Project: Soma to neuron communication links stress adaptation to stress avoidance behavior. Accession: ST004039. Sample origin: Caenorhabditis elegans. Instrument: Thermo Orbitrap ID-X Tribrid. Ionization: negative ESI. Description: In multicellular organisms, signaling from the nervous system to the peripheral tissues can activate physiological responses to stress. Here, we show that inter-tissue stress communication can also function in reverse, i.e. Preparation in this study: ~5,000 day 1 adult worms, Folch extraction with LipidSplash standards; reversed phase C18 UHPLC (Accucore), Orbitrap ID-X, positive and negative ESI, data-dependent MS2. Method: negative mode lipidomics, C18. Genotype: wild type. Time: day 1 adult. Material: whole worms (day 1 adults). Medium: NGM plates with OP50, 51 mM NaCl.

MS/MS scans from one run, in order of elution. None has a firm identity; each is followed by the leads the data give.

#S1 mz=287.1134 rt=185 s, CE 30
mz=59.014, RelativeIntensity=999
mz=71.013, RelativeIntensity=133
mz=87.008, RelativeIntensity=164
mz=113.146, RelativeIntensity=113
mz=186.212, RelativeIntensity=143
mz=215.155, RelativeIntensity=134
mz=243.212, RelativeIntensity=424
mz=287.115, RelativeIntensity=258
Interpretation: Tentative composition C13H19O7-. (p = 0.76) The spectrum may be mixed.
Assigned peaks: 287.115: C13H19O7- precursor; 87.008: C3H3O3-; 71.013: C3H3O2-; 59.014: C2H3O2-

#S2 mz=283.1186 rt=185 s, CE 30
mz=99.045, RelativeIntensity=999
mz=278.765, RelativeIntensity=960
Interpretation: Tentative composition C14H19O6-. This scan alone may not settle the call. (p = 0.83) The spectrum may be mixed.
Assigned peaks: 99.045: C5H7O2-

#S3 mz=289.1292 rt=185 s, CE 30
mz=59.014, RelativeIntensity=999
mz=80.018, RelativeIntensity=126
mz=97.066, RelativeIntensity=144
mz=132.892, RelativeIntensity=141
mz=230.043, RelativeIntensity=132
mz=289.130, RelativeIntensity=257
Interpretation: Tentative composition C13H21O7-. (p = 0.72).
Assigned peaks: 289.130: C13H21O7- precursor; 97.066: C6H9O-; 59.014: C2H3O2-

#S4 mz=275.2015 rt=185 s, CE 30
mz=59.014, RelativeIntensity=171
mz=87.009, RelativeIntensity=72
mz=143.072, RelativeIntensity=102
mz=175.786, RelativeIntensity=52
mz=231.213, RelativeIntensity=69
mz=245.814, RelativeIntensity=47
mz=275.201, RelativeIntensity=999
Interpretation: Composition C18H27O2-; not identified further. This scan alone may not settle the call.

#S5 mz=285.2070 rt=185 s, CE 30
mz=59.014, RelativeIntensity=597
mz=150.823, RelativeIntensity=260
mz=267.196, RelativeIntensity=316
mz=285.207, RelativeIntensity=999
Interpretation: Likely formula C16H30O4 ([M-H]-, ion C16H29O4-). (p = 0.71) The spectrum may be mixed.
Assigned peaks: 285.207: C16H29O4- precursor; 267.196: C16H27O3-; 59.014: C2H3O2-

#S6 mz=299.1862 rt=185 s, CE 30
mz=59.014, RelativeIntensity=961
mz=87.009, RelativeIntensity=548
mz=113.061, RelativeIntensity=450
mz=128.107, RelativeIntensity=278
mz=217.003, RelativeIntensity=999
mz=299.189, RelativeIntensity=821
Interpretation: Tentative composition C16H27O5-. This scan alone may not settle the call. (p = 0.84) The spectrum may be mixed.
Assigned peaks: 299.189: C16H27O5- precursor; 113.061: C6H9O2-; 87.009: C3H3O3-; 59.014: C2H3O2-

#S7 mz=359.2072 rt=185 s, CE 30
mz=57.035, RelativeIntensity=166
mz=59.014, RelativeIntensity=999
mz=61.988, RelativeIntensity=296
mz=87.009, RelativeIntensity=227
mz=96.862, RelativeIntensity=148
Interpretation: Tentative composition C18H31O7-. (p = 0.80) The spectrum may be mixed.
Assigned peaks: 87.009: C3H3O3-; 59.014: C2H3O2-; 57.035: C3H5O-

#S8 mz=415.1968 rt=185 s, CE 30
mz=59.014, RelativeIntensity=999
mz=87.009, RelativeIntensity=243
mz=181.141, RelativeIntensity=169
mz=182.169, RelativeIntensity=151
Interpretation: Composition C20H31O9-; not identified further. This scan alone may not settle the call. (p = 0.94) The spectrum may be mixed.
Assigned peaks: 87.009: C3H3O3-; 59.014: C2H3O2-

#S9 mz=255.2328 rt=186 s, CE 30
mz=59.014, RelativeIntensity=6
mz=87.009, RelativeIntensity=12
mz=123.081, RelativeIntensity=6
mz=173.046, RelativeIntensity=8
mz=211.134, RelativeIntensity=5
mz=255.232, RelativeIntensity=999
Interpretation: Composition C16H31O2-; not identified further. This scan alone may not settle the call.

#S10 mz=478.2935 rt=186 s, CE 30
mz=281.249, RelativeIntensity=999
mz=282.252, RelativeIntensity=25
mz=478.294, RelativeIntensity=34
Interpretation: A weak lead: LPE 18:1, C23H46NO7P, [M-H]-. (p = 0.56).
Assigned peaks: 478.294: C23H45NO7P- precursor; 281.249: C18H33O2-

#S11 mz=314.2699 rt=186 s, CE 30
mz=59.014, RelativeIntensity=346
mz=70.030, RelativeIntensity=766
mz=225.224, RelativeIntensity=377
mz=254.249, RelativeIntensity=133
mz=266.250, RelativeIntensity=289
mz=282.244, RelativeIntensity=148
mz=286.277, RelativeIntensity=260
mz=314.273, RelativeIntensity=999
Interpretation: Losses from the precursor: CH4O to 282.244, C2H4O2 to 254.249. Formula: undetermined. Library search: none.

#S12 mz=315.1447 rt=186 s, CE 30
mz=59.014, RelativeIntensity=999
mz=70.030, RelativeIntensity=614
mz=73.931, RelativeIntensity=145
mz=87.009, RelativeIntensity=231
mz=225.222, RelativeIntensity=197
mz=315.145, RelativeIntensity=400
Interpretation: Tentative composition C15H23O7-. This scan alone may not settle the call. (p = 0.84) The spectrum may be mixed.
Assigned peaks: 315.145: C15H23O7- precursor; 87.009: C3H3O3-; 59.014: C2H3O2-

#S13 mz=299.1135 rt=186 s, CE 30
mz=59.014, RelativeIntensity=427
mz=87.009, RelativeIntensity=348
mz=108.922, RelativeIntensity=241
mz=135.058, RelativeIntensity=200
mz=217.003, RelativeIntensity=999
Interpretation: Composition C14H19O7-; not identified further. This scan alone may not settle the call. The spectrum may be mixed.

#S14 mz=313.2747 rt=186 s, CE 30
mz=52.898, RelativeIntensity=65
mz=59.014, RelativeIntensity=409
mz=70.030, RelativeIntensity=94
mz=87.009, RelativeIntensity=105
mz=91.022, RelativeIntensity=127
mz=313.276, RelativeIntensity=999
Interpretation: Tentative composition C19H37O3-. This scan alone may not settle the call. (p = 0.83) The spectrum may be mixed.
Assigned peaks: 313.276: C19H37O3- precursor; 87.009: C3H3O3-; 59.014: C2H3O2-

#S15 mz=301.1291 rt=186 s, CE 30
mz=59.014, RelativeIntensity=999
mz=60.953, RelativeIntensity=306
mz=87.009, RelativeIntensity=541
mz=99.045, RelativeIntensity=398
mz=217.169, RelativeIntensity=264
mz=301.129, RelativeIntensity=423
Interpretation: Tentative composition C14H21O7-. (p = 0.74) The spectrum may be mixed.
Assigned peaks: 301.129: C14H21O7- precursor; 99.045: C5H7O2-; 87.009: C3H3O3-; 59.014: C2H3O2-
